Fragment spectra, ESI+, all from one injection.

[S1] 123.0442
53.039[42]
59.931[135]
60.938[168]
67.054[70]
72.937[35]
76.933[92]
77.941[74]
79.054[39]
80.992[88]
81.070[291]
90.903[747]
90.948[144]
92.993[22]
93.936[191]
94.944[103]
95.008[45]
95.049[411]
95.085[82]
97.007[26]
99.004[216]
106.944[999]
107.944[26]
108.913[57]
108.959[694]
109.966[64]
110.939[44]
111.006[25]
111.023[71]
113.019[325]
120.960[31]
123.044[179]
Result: Ion formula probably C7H7O2+. This spectrum alone may not be enough to confirm it. Some main peaks are unassigned, so the spectrum may be mixed. The spectrum may be mixed. RT = 9.9 min Energy setting: 32.

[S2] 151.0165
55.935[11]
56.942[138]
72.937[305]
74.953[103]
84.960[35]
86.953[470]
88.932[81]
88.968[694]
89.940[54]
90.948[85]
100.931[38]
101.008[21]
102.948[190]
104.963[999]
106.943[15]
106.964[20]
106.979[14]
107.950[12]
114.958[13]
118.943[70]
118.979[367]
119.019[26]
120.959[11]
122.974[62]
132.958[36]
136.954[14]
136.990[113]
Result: Reads as inorganic or metal-containing ion. The spectrum may be mixed. RT = 9.9 min Energy setting: 32.

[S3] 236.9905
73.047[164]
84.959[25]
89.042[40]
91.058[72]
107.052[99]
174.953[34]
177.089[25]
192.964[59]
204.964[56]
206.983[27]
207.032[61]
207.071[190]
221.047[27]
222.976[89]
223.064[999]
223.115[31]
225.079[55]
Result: Reads as siloxane background ion. The spectrum may be mixed. RT = 9.9 min Energy setting: 32.

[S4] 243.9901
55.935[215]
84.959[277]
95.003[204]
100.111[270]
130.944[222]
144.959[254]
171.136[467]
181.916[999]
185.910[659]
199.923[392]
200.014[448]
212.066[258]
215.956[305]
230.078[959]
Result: Reads as inorganic or metal-containing ion. The spectrum may be mixed. RT = 9.9 min Energy setting: 32.

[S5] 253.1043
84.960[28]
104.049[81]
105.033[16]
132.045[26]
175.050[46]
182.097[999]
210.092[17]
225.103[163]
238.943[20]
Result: Reads as inorganic or metal-containing ion. This scan alone may not settle the call. The spectrum may be mixed. RT = 9.9 min Energy setting: 32.

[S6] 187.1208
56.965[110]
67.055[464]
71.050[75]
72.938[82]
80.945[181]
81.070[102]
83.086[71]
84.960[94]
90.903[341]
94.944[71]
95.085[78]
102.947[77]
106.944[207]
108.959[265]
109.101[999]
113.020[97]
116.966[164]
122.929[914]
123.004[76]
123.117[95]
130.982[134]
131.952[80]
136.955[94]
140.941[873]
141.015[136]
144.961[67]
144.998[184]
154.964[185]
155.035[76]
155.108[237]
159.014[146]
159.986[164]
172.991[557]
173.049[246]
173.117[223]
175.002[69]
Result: By mass alone: 123.117 C9H15+, 109.101 C8H13+, 95.085 C7H11+, 83.086 C6H11+, 81.070 C6H9+, 67.055 C5H7+. The spectrum may be mixed. RT = 9.9 min Energy setting: 32.

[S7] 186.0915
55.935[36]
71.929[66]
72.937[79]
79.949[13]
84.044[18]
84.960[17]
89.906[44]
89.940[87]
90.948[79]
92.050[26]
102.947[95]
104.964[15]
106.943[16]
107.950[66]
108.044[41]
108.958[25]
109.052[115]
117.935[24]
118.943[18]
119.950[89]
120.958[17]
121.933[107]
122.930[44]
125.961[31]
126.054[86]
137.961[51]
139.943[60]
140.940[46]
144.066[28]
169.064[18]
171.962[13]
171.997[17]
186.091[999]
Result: Ion formula probably C12H12NO+. This spectrum alone may not be enough to confirm it. The spectrum may be mixed. RT = 9.9 min Energy setting: 32.

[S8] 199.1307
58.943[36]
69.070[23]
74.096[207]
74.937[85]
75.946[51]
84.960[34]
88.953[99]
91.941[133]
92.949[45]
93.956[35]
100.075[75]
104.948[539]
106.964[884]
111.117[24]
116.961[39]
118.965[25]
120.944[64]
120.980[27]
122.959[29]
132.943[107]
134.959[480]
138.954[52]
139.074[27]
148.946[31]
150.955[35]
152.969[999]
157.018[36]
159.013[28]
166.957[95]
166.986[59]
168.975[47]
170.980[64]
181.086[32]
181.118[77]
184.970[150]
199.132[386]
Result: Reads as inorganic or metal-containing ion. The spectrum may be mixed. RT = 9.9 min Energy setting: 32.

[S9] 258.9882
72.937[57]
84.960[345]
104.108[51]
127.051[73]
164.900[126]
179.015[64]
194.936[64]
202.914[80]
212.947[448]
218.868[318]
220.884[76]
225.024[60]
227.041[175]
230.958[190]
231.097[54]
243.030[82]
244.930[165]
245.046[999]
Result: Reads as inorganic or metal-containing ion. The spectrum may be mixed. RT = 9.9 min Energy setting: 32.

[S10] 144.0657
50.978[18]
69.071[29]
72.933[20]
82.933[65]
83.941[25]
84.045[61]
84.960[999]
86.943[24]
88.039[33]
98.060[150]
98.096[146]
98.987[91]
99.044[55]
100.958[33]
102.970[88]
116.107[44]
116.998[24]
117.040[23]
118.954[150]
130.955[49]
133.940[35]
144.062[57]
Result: Ion formula probably C6H10NO3+. This spectrum alone may not be enough to confirm it. Some main peaks are unassigned, so the spectrum may be mixed. The spectrum may be mixed. RT = 9.9 min Energy setting: 32.

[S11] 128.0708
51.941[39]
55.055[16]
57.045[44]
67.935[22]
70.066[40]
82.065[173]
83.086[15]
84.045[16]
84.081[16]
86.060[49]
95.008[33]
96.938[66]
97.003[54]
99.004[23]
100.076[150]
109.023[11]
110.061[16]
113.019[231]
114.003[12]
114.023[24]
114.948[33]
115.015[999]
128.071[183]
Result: Composition C6H10NO2+; not identified further. This scan alone may not settle the call. Some main peaks are unassigned, so the spectrum may be mixed. The spectrum may be mixed. RT = 9.8 min Energy setting: 32.

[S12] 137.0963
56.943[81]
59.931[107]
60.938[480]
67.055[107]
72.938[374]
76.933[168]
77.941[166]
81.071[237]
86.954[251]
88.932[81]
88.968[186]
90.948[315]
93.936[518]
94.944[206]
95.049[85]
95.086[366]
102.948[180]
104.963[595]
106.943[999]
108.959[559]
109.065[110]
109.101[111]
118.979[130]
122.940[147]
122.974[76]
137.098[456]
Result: Ion formula probably C9H13O+. Some main peaks are unassigned, so the spectrum may be mixed. The spectrum may be mixed. RT = 9.8 min Energy setting: 32.

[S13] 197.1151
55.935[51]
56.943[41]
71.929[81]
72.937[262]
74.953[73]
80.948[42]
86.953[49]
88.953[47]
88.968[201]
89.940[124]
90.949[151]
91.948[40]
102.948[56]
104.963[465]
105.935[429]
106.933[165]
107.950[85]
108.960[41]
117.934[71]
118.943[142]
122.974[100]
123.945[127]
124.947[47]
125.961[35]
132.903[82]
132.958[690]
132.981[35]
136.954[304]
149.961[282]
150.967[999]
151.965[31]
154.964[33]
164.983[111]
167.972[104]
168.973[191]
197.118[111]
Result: Reads as inorganic or metal-containing ion. The spectrum may be mixed. RT = 9.9 min Energy setting: 32.

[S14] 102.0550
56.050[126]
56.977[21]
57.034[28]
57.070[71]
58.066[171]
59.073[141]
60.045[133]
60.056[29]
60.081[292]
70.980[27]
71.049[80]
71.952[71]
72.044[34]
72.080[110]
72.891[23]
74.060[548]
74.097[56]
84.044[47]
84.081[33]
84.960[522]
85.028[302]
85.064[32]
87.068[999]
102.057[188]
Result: Likely formula C4H7NO2 ([M+H]+, ion C4H8NO2+). The spectrum may be mixed. RT = 9.9 min Energy setting: 32.

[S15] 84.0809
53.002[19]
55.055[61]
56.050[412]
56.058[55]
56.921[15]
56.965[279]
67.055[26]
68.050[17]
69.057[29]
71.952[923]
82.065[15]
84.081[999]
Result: Composition C5H10N+; not identified further. The spectrum may be mixed. RT = 9.9 min Energy setting: 32.

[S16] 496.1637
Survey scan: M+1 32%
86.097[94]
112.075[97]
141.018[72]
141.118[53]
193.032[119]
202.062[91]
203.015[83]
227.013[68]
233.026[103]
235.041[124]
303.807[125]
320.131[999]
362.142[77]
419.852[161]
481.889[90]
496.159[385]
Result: Precursor loses C6H8O6 to 320.131. By mass alone: 141.018 C6H5O4+, 112.075 C6H10NO+, 86.097 C5H12N+. RT = 9.9 min Energy setting: 32.

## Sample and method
Organism or sample type: Homo sapiens
Instrument: Thermo Q Exactive HF-X Orbitrap
Preparation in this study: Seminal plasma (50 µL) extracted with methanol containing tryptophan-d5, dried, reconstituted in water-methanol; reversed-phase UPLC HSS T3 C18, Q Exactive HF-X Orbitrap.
Run type: standard
Material: NIST SRM 1950 blood plasma
Sample metadata: chromatography: Reversed phase; Acquity UPLC HSS T3 C18 (100 x 2.1mm, 1.8um)
Project: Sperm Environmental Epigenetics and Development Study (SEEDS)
